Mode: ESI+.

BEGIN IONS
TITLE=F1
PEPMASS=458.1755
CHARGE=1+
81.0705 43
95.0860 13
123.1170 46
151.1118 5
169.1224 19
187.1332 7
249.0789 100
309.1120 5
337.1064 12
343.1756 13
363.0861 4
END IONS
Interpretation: By mass alone: 151.1118 C10H15O+, 123.1170 C9H15+, 95.0860 C7H11+, 81.0705 C6H9+. RT = 287 s

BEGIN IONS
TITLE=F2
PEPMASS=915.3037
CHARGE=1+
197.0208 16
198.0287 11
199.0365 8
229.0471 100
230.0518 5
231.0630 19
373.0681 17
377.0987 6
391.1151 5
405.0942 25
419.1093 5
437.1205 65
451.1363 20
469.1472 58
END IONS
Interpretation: Ion formula probably C46H52NaO18+. RT = 287 s.
Annotated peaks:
469.1472 C23H26NaO9+
451.1363 C23H24NaO8+
437.1205 C22H22NaO8+
405.0942 C21H18NaO7+
391.1151 C21H20NaO6+
373.0681 C20H14NaO6+
231.0630 C11H12NaO4+
229.0471 C11H10NaO4+
199.0365 C10H8NaO3+
198.0287 C10H7NaO3+•
197.0208 C10H6NaO3+

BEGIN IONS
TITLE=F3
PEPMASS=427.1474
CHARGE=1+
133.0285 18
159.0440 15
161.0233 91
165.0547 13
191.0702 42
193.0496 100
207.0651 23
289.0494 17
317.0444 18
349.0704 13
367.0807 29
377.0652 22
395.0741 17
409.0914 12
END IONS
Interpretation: Probably not a sample metabolite as such: calcium adduct ion, CaC15H31O11+. RT = 285 s

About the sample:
Species: Stachytarpheta cayennensis
MS platform: Q Exactive
Preparation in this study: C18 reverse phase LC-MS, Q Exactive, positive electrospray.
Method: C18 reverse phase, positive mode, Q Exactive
Latitude and longitude as deposited: 21.62 N, 158.02 W
Material: plant
Extract: methanol-water (4:1)
Data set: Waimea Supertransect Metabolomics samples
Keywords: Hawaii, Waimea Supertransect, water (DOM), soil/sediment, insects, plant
